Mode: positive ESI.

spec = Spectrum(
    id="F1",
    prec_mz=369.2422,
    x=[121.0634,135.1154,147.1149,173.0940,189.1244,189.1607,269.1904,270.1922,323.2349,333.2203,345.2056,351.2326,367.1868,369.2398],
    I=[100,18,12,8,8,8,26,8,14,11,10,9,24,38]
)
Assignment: Tentative composition C24H33O3+. This scan alone may not settle the call. Eluted at 5.5 min.

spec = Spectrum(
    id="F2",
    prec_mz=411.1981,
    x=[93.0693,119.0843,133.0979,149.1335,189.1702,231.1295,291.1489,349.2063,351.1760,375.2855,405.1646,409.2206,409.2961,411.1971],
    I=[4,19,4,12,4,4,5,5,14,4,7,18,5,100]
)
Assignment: Tentative composition C19H32NaO8+. Eluted at 5.2 min.

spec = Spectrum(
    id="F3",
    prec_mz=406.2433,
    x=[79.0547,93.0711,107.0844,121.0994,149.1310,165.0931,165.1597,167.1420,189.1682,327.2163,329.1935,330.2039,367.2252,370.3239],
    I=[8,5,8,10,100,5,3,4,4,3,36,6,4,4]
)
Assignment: Tentative composition C19H36NO8+. This scan alone may not settle the call. Eluted at 5.2 min.

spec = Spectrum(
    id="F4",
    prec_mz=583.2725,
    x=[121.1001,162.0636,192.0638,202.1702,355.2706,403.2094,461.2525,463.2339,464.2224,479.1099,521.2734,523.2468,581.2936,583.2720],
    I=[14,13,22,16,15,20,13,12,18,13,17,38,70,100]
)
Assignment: Tentative composition C27H44NaO12+. This scan alone may not settle the call. Eluted at 5.5 min.

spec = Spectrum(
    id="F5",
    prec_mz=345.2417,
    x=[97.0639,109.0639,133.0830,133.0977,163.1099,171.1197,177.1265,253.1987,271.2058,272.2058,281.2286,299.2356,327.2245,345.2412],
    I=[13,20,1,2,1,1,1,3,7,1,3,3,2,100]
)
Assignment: Composition C22H33O3+; not identified further. Class: Steroids and steroid derivatives. This scan alone may not settle the call. Eluted at 5.3 min.
Peak assignments: 97.0639 = C6H9O+; 109.0639 = C7H9O+; 177.1265 = C12H17O+ (C10H16O2 lost); 271.2058 = C19H27O+ (C3H6O2 lost); 299.2356 = C21H31O+ (CH2O2 lost); 345.2412 = precursor
Possible structures for C22H32O3 [M+H]+ (probability): 3-oxo-23,24-bisnor-4-cholenoate, CC(C(=O)O)C1CCC2C3CCC4=CC(=O)CCC4(C)C3CCC12C 0.09; CC12CCC(=O)C=C1CCC1(C)C2CCC2(C)C(C(=O)CO)CCC21 0.06; CC12CCC(=O)C=C1CCC1C2CCC2(C)C1CCC21CCC(O)O1 0.05; Testosterone propionate, CCC(=O)OC1CCC2C3CCC4=CC(=O)CCC4(C)C3CCC12C 0.05; other 0.75

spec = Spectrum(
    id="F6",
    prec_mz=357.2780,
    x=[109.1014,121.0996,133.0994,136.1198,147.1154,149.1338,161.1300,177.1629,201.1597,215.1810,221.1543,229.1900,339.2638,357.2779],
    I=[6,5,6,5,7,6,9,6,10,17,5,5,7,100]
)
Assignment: Composition C24H37O2+; not identified further. Eluted at 5.3 min.

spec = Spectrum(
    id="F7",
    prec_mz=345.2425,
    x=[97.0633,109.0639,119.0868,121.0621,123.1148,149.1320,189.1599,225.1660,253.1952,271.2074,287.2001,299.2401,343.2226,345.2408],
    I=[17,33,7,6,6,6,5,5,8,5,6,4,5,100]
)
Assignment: Composition C22H33O3+; not identified further. Eluted at 5.3 min.

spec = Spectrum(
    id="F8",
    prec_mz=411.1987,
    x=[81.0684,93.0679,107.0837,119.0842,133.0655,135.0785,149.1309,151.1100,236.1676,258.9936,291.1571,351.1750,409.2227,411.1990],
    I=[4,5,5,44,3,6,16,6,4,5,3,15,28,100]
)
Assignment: Tentative composition C19H32NaO8+. This scan alone may not settle the call. Eluted at 5.2 min.

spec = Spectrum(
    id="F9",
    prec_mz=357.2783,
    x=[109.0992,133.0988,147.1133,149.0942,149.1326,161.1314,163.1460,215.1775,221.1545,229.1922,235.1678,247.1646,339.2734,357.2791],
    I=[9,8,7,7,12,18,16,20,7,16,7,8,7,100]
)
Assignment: Tentative composition C24H37O2+. Eluted at 5.3 min.

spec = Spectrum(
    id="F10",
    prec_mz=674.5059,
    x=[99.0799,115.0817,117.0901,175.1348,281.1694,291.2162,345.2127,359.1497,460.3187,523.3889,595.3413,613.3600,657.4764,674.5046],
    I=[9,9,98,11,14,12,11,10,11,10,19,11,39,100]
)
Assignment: [M+NH4]+ of C33H68O12; best candidate, uncertain: PPG (11), CC(O)COC(C)COC(C)COC(C)COC(C)COC(C)COC(C)COC(C)COC(C)COC(C)COC(C)CO. This scan alone may not settle the call. Eluted at 5.3 min.
Peak assignments: 99.0799 = C6H11O+; 117.0901 = C6H13O2+; 175.1348 = C12H17N+•; 291.2162 = C15H31O5+; 657.4764 = C33H69O12+ (NH3 lost); 674.5046 = precursor
Possible structures for C33H68O12 [M+NH4]+ (probability): PPG (11), CC(O)COC(C)COC(C)COC(C)COC(C)COC(C)COC(C)COC(C)COC(C)COC(C)COC(C)CO 0.56; other 0.44

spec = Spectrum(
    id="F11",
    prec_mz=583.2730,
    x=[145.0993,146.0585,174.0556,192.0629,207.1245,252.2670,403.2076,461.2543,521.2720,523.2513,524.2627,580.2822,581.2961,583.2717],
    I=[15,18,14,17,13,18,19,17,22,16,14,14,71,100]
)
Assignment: Tentative composition C27H44NaO12+. This scan alone may not settle the call. Eluted at 5.5 min.

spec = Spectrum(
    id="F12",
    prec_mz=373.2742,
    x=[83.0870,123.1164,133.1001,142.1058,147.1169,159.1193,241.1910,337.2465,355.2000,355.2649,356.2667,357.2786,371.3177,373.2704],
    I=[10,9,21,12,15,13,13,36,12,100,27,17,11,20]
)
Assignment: Composition C24H37O3+; not identified further. Eluted at 5.4 min.

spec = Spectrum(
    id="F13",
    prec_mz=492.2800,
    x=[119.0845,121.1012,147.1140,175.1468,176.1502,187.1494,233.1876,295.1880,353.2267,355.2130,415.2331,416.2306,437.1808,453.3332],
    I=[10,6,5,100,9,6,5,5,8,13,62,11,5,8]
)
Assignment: Ion C23H42NO10+, likely [M+NH4]+ of C23H38O10; structure open. This scan alone may not settle the call. Eluted at 5.4 min.
Peak assignments: 119.0845 = C9H11+; 121.1012 = C9H13+; 175.1468 = C13H19+; 295.1880 = C17H27O4+ (C6H15NO6 lost); 415.2331 = C21H35O8+ (C2H7NO2 lost)

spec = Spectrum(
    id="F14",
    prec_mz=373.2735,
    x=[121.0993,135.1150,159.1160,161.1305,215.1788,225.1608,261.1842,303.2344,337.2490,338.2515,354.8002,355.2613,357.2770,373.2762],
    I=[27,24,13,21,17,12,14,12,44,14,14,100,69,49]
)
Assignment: Composition C24H37O3+; not identified further. Eluted at 5.4 min.

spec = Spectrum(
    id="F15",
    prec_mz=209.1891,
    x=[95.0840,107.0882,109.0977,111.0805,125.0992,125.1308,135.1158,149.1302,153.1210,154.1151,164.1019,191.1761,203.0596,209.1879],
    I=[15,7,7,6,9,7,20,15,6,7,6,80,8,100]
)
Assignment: By mass alone: 135.1158 C10H15+, 111.0805 C7H11O+. No confident formula. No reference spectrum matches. Eluted at 5.3 min.

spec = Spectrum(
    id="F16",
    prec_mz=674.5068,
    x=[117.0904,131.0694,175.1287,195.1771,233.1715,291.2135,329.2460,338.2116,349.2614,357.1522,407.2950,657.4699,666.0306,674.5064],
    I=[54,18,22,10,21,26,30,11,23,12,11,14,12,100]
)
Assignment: Tentative composition C33H72NO12+. This scan alone may not settle the call. Eluted at 5.3 min.

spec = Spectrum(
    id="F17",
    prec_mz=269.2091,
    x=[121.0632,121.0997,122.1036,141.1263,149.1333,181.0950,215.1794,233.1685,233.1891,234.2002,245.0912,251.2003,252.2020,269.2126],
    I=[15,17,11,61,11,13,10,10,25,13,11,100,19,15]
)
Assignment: Composition C16H29O3+; not identified further. This scan alone may not settle the call. Eluted at 5.2 min.
Peak assignments: 141.1263 = C9H17O+ (C7H12O2 lost); 215.1794 = C16H23+ (3 H2O lost); 233.1891 = C16H25O+ (2 H2O lost); 251.2003 = C16H27O2+ (H2O lost); 269.2126 = precursor
Possible structures for C16H28O3 [M+H]+ (probability): Pseudopyronine A, CCCCCCC1=C(O)CC(CCCCC)OC1=O 0.08; 4-hydroxy-2-undecyl-2,3-dihydropyran-6-one, CCCCCCCCCCCC1CC(O)=CC(=O)O1 0.08; other 0.84

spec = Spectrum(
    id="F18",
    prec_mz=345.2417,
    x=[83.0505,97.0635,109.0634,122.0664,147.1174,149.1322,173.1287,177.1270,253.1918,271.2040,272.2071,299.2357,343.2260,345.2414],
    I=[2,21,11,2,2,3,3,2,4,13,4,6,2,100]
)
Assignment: Composition C22H33O3+; not identified further. This scan alone may not settle the call. Eluted at 5.2 min.

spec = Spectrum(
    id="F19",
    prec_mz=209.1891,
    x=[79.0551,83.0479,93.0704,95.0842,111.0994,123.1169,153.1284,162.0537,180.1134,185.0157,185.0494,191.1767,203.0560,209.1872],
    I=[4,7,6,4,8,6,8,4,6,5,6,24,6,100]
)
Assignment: By mass alone: 123.1169 C9H15+, 93.0704 C7H9+, 79.0551 C6H7+. No confident formula. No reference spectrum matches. Eluted at 5.3 min.

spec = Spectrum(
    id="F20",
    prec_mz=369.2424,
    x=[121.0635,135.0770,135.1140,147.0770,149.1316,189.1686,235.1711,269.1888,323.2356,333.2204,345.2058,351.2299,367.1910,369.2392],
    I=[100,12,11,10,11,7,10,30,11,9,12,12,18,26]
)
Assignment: Tentative composition C24H33O3+. This scan alone may not settle the call. Eluted at 5.5 min.

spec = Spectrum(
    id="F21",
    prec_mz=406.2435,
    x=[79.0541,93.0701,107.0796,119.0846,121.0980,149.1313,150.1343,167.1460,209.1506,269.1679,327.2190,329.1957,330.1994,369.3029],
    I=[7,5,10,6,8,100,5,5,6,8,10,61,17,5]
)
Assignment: Tentative composition C19H36NO8+. This scan alone may not settle the call. Eluted at 5.2 min.
Peak assignments: 79.0541 = C6H7+; 93.0701 = C7H9+; 119.0846 = C9H11+; 149.1313 = C11H17+; 329.1957 = C17H29O6+ (C2H7NO2 lost)

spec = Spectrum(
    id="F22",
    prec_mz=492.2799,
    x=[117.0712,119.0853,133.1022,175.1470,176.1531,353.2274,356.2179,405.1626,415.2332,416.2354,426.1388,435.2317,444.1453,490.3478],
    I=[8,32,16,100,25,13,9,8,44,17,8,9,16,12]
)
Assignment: Ion C23H42NO10+, likely [M+NH4]+ of C23H38O10; structure open. This scan alone may not settle the call. Eluted at 5.4 min.
Peak assignments: 119.0853 = C9H11+; 175.1470 = C13H19+; 415.2332 = C21H35O8+ (C2H7NO2 lost)

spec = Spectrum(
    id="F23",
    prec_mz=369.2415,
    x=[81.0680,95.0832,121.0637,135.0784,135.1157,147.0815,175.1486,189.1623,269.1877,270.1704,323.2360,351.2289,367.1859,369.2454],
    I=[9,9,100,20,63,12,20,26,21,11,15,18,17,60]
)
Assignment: Precursor loses H2O to 351.2289, CH2O2 to 323.2360. By mass alone: 135.1157 C10H15+. Ranked ion formulas (unconfirmed): C22H34NaO3+ (72% of fragment height). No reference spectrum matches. Eluted at 5.5 min.

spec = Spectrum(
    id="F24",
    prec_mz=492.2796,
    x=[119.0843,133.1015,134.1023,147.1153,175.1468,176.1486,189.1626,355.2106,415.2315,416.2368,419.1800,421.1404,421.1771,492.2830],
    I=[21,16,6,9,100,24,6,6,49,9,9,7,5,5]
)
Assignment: Ion C23H42NO10+, likely [M+NH4]+ of C23H38O10; structure open. This scan alone may not settle the call. Eluted at 5.4 min.
Peak assignments: 133.1015 = C10H13+; 175.1468 = C13H19+; 189.1626 = C14H21+; 355.2106 = C19H31O6+ (C4H11NO4 lost); 415.2315 = C21H35O8+ (C2H7NO2 lost); 492.2830 = precursor

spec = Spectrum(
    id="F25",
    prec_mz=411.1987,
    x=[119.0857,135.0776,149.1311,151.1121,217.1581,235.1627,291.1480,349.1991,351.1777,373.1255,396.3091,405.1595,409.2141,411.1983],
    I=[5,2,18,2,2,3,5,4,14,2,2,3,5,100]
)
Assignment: Tentative composition C19H32NaO8+. Eluted at 5.2 min.

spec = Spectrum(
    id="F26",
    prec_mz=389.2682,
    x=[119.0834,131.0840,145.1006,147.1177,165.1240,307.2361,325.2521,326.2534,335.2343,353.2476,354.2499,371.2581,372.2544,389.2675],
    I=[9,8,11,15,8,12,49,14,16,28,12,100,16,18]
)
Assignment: Composition C24H37O4+; not identified further. This scan alone may not settle the call. Eluted at 5.1 min.
Peak assignments: 145.1006 = C11H13+; 325.2521 = C23H33O+ (CH2O2 + H2O lost); 335.2343 = C24H31O+ (3 H2O lost); 353.2476 = C24H33O2+ (2 H2O lost); 371.2581 = C24H35O3+ (H2O lost); 389.2675 = precursor
Possible structures for C24H36O4 [M+H]+ (probability): 3,12-Diketocholanic acid, CC(CCC(=O)O)C1CCC2C3CCC4CC(=O)CCC4(C)C3CC(=O)C12C 0.09; 7,12-Dioxo-5beta-cholan-24-oic acid, CC(CCC(=O)O)C1CCC2C3C(=O)CC4CCCCC4(C)C3CC(=O)C12C 0.03; other 0.88

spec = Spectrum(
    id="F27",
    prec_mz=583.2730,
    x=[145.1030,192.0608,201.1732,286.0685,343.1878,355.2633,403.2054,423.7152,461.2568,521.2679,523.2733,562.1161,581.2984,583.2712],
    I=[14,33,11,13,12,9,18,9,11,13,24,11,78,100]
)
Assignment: Tentative composition C27H44NaO12+. This scan alone may not settle the call. Eluted at 5.5 min.

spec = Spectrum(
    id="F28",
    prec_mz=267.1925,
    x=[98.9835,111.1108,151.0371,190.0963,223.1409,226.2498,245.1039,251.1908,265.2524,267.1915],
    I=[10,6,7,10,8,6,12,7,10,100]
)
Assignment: Composition C14H28NaO3+; not identified further. Another ion of the same compound would help confirm this. Eluted at 5.3 min.

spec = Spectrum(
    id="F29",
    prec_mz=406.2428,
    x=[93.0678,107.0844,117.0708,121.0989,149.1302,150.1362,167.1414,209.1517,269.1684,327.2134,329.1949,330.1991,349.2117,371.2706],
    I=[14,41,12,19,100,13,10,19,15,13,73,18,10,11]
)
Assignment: Tentative composition C19H36NO8+. This scan alone may not settle the call. Some main peaks are unassigned, so the spectrum may be mixed. Eluted at 5.2 min.

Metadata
Organism: Homo sapiens
MS platform: maXis impact HD
Method: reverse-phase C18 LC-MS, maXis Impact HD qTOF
Extract: 90% ethanol-water
Material: stool (fecal swab)
Dataset: American Gut Phase 1 - Metabolomics
Tags: human, stool, fecal, metabolome
